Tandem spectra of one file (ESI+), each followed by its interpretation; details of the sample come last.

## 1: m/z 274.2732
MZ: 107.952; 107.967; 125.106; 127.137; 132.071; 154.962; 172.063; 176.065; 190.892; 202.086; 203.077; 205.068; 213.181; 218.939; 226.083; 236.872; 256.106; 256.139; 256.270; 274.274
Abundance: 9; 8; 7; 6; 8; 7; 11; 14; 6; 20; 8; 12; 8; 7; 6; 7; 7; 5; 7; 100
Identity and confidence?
Best ion formula, uncertain: C16H36NO2+. This scan alone may not settle the call. Elutes at 13.0 min.

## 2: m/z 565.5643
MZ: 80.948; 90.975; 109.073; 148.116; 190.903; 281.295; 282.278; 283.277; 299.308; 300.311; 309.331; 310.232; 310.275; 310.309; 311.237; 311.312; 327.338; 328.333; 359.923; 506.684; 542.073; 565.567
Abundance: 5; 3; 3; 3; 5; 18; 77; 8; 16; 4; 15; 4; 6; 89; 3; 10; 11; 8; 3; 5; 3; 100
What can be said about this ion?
Likely N-[2-(hexadecanoylamino)ethyl]octadecanamide, CCCCCCCCCCCCCCCCCC(=O)NCCNC(=O)CCCCCCCCCCCCCCC or a close isomer (C36H72N2O2, [M+H]+). Elutes at 13.0 min.
Structure candidates for C36H72N2O2 [M+H]+, most likely first: N-[2-(hexadecanoylamino)ethyl]octadecanamide, CCCCCCCCCCCCCCCCCC(=O)NCCNC(=O)CCCCCCCCCCCCCCC 71%; not listed 29%
Peaks: 565.567: C36H73N2O2+ precursor; 327.338: C20H43N2O+; 310.309: C20H40NO+; 310.275: C19H36NO2+; 299.308: C18H39N2O+; 283.277: C17H35N2O+; 282.278: C18H36NO+; 281.295: C18H37N2+

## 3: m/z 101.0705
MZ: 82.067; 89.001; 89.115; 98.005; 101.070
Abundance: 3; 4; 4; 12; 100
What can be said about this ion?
Best ion formula, uncertain: C4H9N2O+. This scan alone may not settle the call. Elutes at 13.1 min.

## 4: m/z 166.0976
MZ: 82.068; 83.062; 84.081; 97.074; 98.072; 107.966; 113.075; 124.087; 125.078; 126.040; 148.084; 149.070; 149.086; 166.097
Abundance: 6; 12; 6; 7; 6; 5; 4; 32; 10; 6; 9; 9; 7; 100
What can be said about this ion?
Likely formula C8H11N3O ([M+H]+, ion C8H12N3O+). Elutes at 13.2 min.
Structure candidates for C8H11N3O [M+H]+, most likely first: CC(=O)Nc1cc(C)cc(N)n1 (in silico) 4%; CC(=O)Nc1nc(N)ccc1C (in silico) 3%; CC(=O)Nc1ccc(C)c(N)n1 (in silico) 3%; not listed 90%
Peaks: 166.097: C8H12N3O+ precursor; 149.070: C8H9N2O+ (NH3 lost); 124.087: C6H10N3+ (C2H2O lost); 98.072: C4H8N3+ (C4H4O lost); 84.081: C5H10N+ (C3H2N2O lost); 83.062: C4H7N2+ (C4H5NO lost)

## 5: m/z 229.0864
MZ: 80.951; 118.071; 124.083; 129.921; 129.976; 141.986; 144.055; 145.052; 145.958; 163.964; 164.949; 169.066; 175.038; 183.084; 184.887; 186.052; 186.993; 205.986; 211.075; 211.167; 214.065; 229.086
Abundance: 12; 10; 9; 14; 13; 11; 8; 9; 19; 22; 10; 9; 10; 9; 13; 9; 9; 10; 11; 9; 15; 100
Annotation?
Best ion formula, uncertain: C14H13O3+. Some main peaks are unassigned, so the spectrum may be mixed. Elutes at 13.2 min.

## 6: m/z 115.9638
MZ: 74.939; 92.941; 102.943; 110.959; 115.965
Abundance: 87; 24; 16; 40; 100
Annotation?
Reads as inorganic or metal-containing ion. This scan alone may not settle the call. Elutes at 13.2 min.

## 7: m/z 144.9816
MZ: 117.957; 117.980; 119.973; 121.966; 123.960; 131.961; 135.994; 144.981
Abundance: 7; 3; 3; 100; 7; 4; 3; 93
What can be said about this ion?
Reads as inorganic or metal-containing ion. Elutes at 13.3 min.

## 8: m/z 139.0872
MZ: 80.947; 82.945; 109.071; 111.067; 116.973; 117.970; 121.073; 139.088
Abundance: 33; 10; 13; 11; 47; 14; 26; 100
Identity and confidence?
Best ion formula, uncertain: C7H11N2O+. This scan alone may not settle the call. Elutes at 13.3 min.

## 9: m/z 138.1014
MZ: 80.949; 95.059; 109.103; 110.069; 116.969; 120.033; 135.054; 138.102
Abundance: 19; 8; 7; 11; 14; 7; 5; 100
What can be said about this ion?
Best ion formula, uncertain: C7H12N3+. This scan alone may not settle the call. Elutes at 13.4 min.

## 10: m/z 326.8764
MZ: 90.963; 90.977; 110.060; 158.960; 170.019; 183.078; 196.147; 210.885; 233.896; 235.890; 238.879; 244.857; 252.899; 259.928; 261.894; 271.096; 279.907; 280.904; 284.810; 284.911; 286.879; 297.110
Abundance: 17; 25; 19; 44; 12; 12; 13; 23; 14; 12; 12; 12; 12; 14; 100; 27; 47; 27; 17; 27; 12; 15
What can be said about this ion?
Reads as inorganic or metal-containing ion. This scan alone may not settle the call. Elutes at 13.4 min.

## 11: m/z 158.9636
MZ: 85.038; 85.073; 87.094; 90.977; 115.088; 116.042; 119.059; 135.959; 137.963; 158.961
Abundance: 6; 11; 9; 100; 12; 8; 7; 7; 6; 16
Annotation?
Reads as salt cluster ion (C2H2O4Na3+). This scan alone may not settle the call. Elutes at 13.4 min.

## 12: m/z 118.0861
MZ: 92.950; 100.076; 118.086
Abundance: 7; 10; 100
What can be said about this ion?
Best ion formula, uncertain: C5H12NO2+. This scan alone may not settle the call. Elutes at 13.4 min.
Peaks: 118.086: C5H12NO2+ precursor; 100.076: C5H10NO+ (H2O lost)

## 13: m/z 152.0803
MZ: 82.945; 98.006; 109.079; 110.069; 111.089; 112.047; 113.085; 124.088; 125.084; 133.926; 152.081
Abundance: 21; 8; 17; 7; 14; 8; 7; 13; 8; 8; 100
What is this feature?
Best ion formula, uncertain: C7H10N3O+. This scan alone may not settle the call. Elutes at 13.4 min.

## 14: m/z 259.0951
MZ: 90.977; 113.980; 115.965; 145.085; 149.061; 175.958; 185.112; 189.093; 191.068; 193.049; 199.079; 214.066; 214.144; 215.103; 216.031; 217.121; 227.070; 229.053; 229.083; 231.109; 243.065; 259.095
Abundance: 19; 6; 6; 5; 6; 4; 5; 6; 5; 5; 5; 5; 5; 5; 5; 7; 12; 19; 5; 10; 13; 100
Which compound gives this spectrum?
Composition C15H15O4+; not identified further. This scan alone may not settle the call. Elutes at 13.5 min.

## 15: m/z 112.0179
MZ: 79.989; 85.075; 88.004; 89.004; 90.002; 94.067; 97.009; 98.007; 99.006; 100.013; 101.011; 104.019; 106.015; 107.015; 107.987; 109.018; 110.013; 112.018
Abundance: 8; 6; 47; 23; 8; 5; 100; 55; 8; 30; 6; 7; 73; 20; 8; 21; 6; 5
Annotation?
Not annotated. Elutes at 13.6 min.

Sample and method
Sample origin: Citrus sinensis
MS platform: maXis 4G
Preparation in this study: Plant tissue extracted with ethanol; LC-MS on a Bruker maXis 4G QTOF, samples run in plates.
Material: Leaf
Genotype: rootstock: Swingle
Strain: Valencia
Hlb disease rating: 3
Study: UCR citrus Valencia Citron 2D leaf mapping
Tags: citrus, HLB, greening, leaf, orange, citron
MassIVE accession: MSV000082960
